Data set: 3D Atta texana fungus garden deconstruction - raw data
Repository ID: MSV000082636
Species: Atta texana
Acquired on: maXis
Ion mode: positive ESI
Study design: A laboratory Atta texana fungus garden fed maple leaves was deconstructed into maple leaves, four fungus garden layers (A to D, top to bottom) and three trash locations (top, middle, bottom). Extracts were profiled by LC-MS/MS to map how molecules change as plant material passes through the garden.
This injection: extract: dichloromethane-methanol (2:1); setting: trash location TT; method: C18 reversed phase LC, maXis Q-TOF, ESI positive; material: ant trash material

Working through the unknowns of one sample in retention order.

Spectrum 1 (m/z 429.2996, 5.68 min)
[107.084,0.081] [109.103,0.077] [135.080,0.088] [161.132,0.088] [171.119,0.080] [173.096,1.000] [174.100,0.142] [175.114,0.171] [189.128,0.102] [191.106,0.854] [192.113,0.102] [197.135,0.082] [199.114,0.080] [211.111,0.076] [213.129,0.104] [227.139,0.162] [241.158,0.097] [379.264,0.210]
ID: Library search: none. Formula: undetermined. Low-mass fragments fit 161.132 C12H17+, 135.080 C9H11O+.

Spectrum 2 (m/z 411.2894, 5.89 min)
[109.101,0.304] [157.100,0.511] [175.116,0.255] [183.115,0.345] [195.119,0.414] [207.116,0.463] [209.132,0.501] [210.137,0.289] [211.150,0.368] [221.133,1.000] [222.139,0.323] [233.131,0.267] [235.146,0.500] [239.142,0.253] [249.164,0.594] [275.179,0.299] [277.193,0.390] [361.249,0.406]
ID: Ion formula probably C27H39O3+. Another ion of the same compound would help confirm this.

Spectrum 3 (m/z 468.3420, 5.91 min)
[133.103,0.131] [153.129,0.404] [154.159,0.391](C10H20N+) [158.117,0.292](C8H16NO2+) [159.116,0.133](C12H15+) [175.111,0.154](C12H15O+) [175.148,0.153](C13H19+) [189.163,0.189](C14H21+) [201.129,0.129] [203.144,0.151](C14H19O+) [225.195,0.193] [238.216,1.000](C15H28NO+) [239.218,0.177] [256.226,0.408](C15H30NO2+) [266.211,0.292](C16H28NO2+) [271.202,0.193](C14H27N2O3+) [327.263,0.411](C18H35N2O3+) [435.254,0.285]
ID: Ion formula probably C25H46N3O5+. This scan alone may not settle the call. Estimated probability 0.80.
Ranked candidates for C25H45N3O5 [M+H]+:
- Beauveriolide VIII, CCCCCCC(C)C1CC(=O)NC(C(C)C)C(=O)NC(C)C(=O)NC(C(C)CC)C(=O)O1, p=0.15
- Beauverolide P, CCCCCCC(C)C1CC(=O)NC(C(C)C)C(=O)NC(C)C(=O)NC(CC(C)C)C(=O)O1, p=0.11
- none of these, p=0.74

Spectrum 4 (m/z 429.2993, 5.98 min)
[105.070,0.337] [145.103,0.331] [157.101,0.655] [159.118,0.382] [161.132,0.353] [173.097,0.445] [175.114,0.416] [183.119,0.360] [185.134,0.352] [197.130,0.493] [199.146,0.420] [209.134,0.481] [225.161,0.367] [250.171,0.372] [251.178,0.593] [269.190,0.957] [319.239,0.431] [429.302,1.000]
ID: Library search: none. Formula: undetermined. Low-mass fragments fit 161.132 C12H17+, 157.101 C12H13+, 105.070 C8H9+.

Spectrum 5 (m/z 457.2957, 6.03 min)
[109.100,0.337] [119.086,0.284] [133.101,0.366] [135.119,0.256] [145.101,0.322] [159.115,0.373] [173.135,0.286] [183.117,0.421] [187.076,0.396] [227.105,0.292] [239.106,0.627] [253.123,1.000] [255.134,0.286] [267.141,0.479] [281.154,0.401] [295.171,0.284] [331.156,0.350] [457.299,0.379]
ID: The ion is C28H41O5+. This scan alone may not settle the call.

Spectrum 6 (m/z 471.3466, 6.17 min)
[95.085,0.137](C7H11+) [123.117,0.143](C9H15+) [133.100,0.172](C10H13+) [135.116,0.139](C10H15+) [147.117,0.179](C11H15+) [161.132,0.156](C12H17+) [163.148,0.141](C12H19+) [175.149,0.238] [187.150,0.194] [189.163,0.318](C14H21+) [199.149,0.192](C15H19+) [201.162,0.182] [217.159,0.203](C15H21O+) [235.169,0.237](C15H23O2+) [271.205,0.132](C19H27O+) [425.341,0.345](C29H45O2+ (loss of CH2O2)) [453.329,0.133] [471.349,1.000](precursor)
ID: Likely enoxolone, CC1(C(=O)O)CCC2(C)CCC3(C)C(=CC(=O)C4C5(C)CCC(O)C(C)(C)C5CCC43C)C2C1 (C30H46O4, [M+H]+). Class: Prenol lipids. Estimated probability 0.84.
Ranked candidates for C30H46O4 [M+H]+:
- enoxolone, CC1(C(=O)O)CCC2(C)CCC3(C)C(=CC(=O)C4C5(C)CCC(O)C(C)(C)C5CCC43C)C2C1, p=0.84
- none of these, p=0.16

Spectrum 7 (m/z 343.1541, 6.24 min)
[105.034,1.000](C7H5O+) [106.038,0.042] [163.075,0.532](C10H11O2+) [164.079,0.105]
ID: Tentatively Di(propylene glycol) dibenzoate, CC(COCC(C)OC(=O)c1ccccc1)OC(=O)c1ccccc1 (C20H22O5, [M+H]+). Class: Benzene and substituted derivatives. Estimated probability 0.60.
Ranked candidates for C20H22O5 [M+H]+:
- Di(propylene glycol) dibenzoate, CC(COCC(C)OC(=O)c1ccccc1)OC(=O)c1ccccc1, p=0.60
- 2-(2-benzoyloxypropoxy)propyl benzoate, CC(COC(=O)c1ccccc1)OCC(C)OC(=O)c1ccccc1, p=0.11
- 3-(3-benzoyloxypropoxy)propyl benzoate, O=C(OCCCOCCCOC(=O)c1ccccc1)c1ccccc1, p=0.10
- 2-(1-benzoyloxypropan-2-yloxy)propyl benzoate, CC(COC(=O)c1ccccc1)OC(C)COC(=O)c1ccccc1, p=0.09
- none of these, p=0.10

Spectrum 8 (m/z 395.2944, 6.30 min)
[109.101,0.270](C8H13+) [131.085,0.227](C10H11+) [145.100,0.342] [147.116,0.216](C11H15+) [157.101,0.641](C12H13+) [159.119,0.303] [169.103,0.190] [183.116,1.000] [185.131,0.319] [195.116,0.194](C15H15+) [197.132,0.696](C15H17+) [199.149,0.203](C15H19+) [209.132,0.265](C16H17+) [211.148,0.717](C16H19+) [213.162,0.235] [225.165,0.423](C17H21+) [237.164,0.333](C18H21+) [377.280,0.238]
ID: Ion formula probably C27H39O2+. Estimated probability 0.81.

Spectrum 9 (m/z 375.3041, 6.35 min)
[155.084,0.151] [157.101,0.878](C12H13+) [171.116,0.158](C13H15+) [181.100,0.196](C14H13+) [183.117,0.313](C14H15+) [193.104,0.168] [195.118,0.404] [197.135,0.286] [209.133,0.717](C16H17+) [211.147,0.353](C16H19+) [221.133,0.590](C17H17+) [222.135,0.156] [223.148,0.699](C17H19+) [235.147,0.286](C18H19+) [249.161,0.299] [250.169,0.249] [263.180,0.136](C20H23+) [375.303,1.000](precursor)
ID: Ion formula probably C28H39+. Estimated probability 0.77.

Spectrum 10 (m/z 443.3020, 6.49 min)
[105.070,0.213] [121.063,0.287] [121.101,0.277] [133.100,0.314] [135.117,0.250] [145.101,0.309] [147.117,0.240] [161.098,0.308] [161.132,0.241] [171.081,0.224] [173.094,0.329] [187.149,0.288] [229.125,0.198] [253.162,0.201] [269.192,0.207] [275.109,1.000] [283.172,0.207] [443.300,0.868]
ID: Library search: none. Formula: undetermined. Low-mass fragments fit 161.132 C12H17+, 147.117 C11H15+, 145.101 C11H13+, 135.117 C10H15+, 121.101 C9H13+, 105.070 C8H9+.

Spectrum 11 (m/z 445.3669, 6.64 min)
[107.086,0.266](C8H11+) [109.100,0.235] [119.085,0.244](C9H11+) [121.065,0.231](C8H9O+) [133.102,0.286](C10H13+) [135.117,0.296](C10H15+) [147.118,0.329] [159.119,0.415] [161.132,0.229](C12H17+) [173.096,0.385](C12H13O+) [173.132,0.214](C13H17+) [175.111,0.364](C12H15O+) [175.150,0.241] [191.107,0.206](C12H15O2+) [213.162,0.227] [269.188,0.226] [427.358,0.295](C29H47O2+ (loss of H2O)) [445.366,1.000](precursor)
ID: Ion formula probably C29H49O3+. Estimated probability 0.89.

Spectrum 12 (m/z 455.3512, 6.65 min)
[95.085,0.222](C7H11+) [109.102,0.200](C8H13+) [121.101,0.216](C9H13+) [133.102,0.172](C10H13+) [135.117,0.349](C10H15+) [147.117,0.250](C11H15+) [159.117,0.165](C12H15+) [161.134,0.216] [173.134,0.224] [175.113,0.200] [175.148,0.234](C13H19+) [185.132,0.235](C14H17+) [187.148,0.223](C14H19+) [189.163,0.362](C14H21+) [203.143,0.224](C14H19O+) [203.178,0.258] [453.337,0.525] [455.351,1.000](precursor)
ID: Ion C30H47O3+, likely [M+H]+ of C30H46O3; structure open. Estimated probability 0.83.
Ranked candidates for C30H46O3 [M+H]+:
- Betulonic acid, C=C(C)C1CCC2(C(=O)O)CCC3(C)C(CCC4C5(C)CCC(=O)C(C)(C)C5CCC43C)C12, p=0.06
- oleanonic acid, CC1(C)CCC2(C(=O)O)CCC3(C)C(=CCC4C5(C)CCC(=O)C(C)(C)C5CCC43C)C2C1, p=0.04
- 9(11)-Dehydroglycyrrhetic acid, CC1(C(=O)O)CCC2(C)CCC3(C)C(=CC=C4C5(C)CCC(O)C(C)(C)C5CCC43C)C2C1, p=0.04
- none of these, p=0.86

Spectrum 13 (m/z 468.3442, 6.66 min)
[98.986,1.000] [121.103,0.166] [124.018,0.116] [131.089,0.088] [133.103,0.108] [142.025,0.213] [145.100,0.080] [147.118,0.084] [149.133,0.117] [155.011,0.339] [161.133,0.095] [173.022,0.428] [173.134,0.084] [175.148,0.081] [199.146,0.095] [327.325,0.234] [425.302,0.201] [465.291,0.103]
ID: Ion formula probably C23H51NO6P+.

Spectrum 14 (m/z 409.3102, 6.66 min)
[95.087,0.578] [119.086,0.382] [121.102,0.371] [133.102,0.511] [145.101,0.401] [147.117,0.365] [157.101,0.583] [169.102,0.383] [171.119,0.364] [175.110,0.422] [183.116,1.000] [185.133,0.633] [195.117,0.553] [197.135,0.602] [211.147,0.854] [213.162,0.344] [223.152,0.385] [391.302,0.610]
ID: Ion formula probably C28H41O2+.

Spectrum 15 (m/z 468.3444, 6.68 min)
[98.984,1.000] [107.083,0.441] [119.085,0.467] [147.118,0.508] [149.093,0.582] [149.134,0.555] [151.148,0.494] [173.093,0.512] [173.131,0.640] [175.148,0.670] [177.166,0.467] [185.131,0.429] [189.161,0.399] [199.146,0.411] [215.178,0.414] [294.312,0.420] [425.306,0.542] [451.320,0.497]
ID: Ion formula probably C23H51NO6P+. This scan alone may not settle the call.

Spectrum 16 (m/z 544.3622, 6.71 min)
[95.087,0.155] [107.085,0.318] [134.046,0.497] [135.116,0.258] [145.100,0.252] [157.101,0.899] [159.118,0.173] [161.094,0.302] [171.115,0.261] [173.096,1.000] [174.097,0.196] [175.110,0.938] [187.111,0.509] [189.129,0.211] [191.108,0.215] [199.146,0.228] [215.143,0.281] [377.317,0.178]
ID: Ion formula probably C32H50NO6+. This scan alone may not settle the call.

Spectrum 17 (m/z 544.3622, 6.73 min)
[105.069,0.120](C8H9+) [107.084,0.248] [109.104,0.160] [121.100,0.136] [131.088,0.149] [134.046,0.302] [135.116,0.128](C10H15+) [145.098,0.253] [147.117,0.184](C11H15+) [155.085,0.123](C12H11+) [157.100,0.690] [158.104,0.181] [173.096,1.000](C12H13O+) [175.111,0.690](C12H15O+) [187.112,0.500](C13H15O+) [261.038,0.124](C13H9O6+) [375.175,0.179] [377.319,0.207](C28H41+)
ID: Ion formula probably C32H50NO6+. This scan alone may not settle the call. Estimated probability 0.77.

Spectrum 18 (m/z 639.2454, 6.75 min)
[465.194,0.139](C33H25N2O+) [479.209,0.127] [480.213,0.190](C26H30N3O6+) [506.196,0.108](C32H28NO5+) [507.237,0.118] [517.223,0.332] [518.229,0.138] [535.233,0.364] [536.237,0.145] [551.229,0.116](C32H31N4O5+ (loss of C3H4O3)) [552.235,0.786] [553.239,0.298] [561.216,0.173](C33H29N4O5+ (loss of C2H6O3)) [579.222,0.469](C33H31N4O6+ (loss of C2H4O2)) [580.230,0.349] [621.235,0.381](C35H33N4O7+ (loss of H2O)) [622.239,0.145] [639.246,1.000](precursor)
ID: Ion C35H35N4O8+, likely [M+H]+ of C35H34N4O8; structure open. Class: Tetrapyrroles and derivatives. Estimated probability 0.96.

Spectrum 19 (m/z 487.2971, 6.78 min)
[263.046,0.600](C13H12O4P+) [264.051,0.068] [319.109,0.964](C17H20O4P+) [320.114,0.153] [375.171,1.000](C21H28O4P+) [376.174,0.205] [431.233,0.088](C25H36O4P+ (loss of C4H8))
ID: Tentatively CC(C)(C)c1cc2c(c(C(C)(C)C)c1)OP(=O)(O)Oc1c(cc(C(C)(C)C)cc1C(C)(C)C)C2 (C29H43O4P, [M+H]+). Estimated probability 0.57.
Ranked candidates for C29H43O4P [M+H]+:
- CC(C)(C)c1cc2c(c(C(C)(C)C)c1)OP(=O)(O)Oc1c(cc(C(C)(C)C)cc1C(C)(C)C)C2, p=0.57
- none of these, p=0.43

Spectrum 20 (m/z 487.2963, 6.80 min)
[263.047,0.621](C13H12O4P+) [264.050,0.110] [319.110,0.947](C17H20O4P+) [320.110,0.171] [375.171,1.000](C21H28O4P+) [376.174,0.229] [431.236,0.062](C25H36O4P+ (loss of C4H8))
ID: Tentatively CC(C)(C)c1cc2c(c(C(C)(C)C)c1)OP(=O)(O)Oc1c(cc(C(C)(C)C)cc1C(C)(C)C)C2 (C29H43O4P, [M+H]+). Class: Organic phosphoric acids and derivatives. Estimated probability 0.51.
Ranked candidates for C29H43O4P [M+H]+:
- CC(C)(C)c1cc2c(c(C(C)(C)C)c1)OP(=O)(O)Oc1c(cc(C(C)(C)C)cc1C(C)(C)C)C2, p=0.51
- CC(C)(C)c1ccc2c(C(C)(C)C)c1Cc1c(C(C)(C)C)ccc(c1C(C)(C)C)OP(=O)(O)O2, p=0.04
- COP1(=O)Oc2c(cc(C(C)(C)C)cc2C(C)(C)C)-c2cc(C(C)(C)C)cc(C(C)(C)C)c2O1, p=0.04
- CC(C)(C)c1cc2c(c(C(C)(C)C)c1)Cc1c(cc(C(C)(C)C)cc1C(C)(C)C)OP(=O)(O)O2, p=0.04
- none of these, p=0.37

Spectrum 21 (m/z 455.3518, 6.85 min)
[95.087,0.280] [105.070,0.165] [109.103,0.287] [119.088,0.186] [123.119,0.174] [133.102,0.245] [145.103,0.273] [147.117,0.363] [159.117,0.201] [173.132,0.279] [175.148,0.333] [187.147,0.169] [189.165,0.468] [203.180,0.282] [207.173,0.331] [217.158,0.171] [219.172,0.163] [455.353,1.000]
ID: The ion is C30H47O3+. This scan alone may not settle the call.

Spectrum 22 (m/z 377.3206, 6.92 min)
[142.078,0.073] [155.086,0.055](C12H11+) [157.101,1.000](C12H13+) [158.105,0.116] [159.116,0.220](C12H15+) [171.117,0.049](C13H15+) [197.132,0.063](C15H17+) [211.148,0.057](C16H19+) [377.319,0.397](precursor)
ID: Ion formula probably C28H41+. Estimated probability 0.75.

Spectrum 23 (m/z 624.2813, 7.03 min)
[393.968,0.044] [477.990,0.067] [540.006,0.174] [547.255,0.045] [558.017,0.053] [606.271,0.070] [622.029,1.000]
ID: Ion formula probably C35H38N5O6+. Another ion of the same compound would help confirm this. Much of the strong signal is not assigned to this ion.

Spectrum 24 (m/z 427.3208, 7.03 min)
[109.102,0.494](C8H13+) [133.101,0.483](C10H13+) [157.101,0.649](C12H13+) [159.117,0.683](C12H15+) [173.097,0.904] [173.131,0.511] [183.116,0.611](C14H15+) [185.133,0.635](C14H17+) [195.117,0.470](C15H15+) [197.133,0.732](C15H17+) [199.148,0.901](C15H19+) [211.146,0.559] [215.140,0.674] [227.141,0.725] [267.172,0.680] [391.298,0.628](C28H39O+ (loss of 2 H2O)) [409.312,1.000](C28H41O2+ (loss of H2O)) [427.322,0.716](precursor)
ID: Ion formula probably C28H43O3+. Estimated probability 0.81.

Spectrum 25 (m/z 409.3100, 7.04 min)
[157.101,0.436](C12H13+) [171.117,0.250](C13H15+) [173.099,0.260] [183.115,0.291] [185.131,0.306](C14H17+) [197.133,0.694] [199.148,1.000](C15H19+) [209.134,0.248] [211.146,0.280] [213.127,0.413](C15H17O+) [215.143,0.326](C15H19O+) [221.135,0.249] [225.162,0.339](C17H21+) [237.162,0.267](C18H21+) [249.163,0.280](C19H21+) [267.172,0.300] [391.293,0.373] [409.309,0.268](precursor)
ID: Ion formula probably C28H41O2+. Estimated probability 0.62.
Ranked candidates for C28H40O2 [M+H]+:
- Ganodermaside B, CC(C)C(C)C=CC(C)C1CC(O)C2=C3C=CC4=CC(=O)CCC4(C)C3CCC21C, p=0.19
- CC(C)C(C)C=CC(C)C1CC(O)C2=C3C(=O)C=C4C=CCCC4(C)C3CCC21C, p=0.04
- gymnasterone C, CC(C)C(C)C=CC(C)C1CC(=O)C2=C3C=CC4=CC(O)CCC4(C)C3CCC21C, p=0.03
- none of these, p=0.74
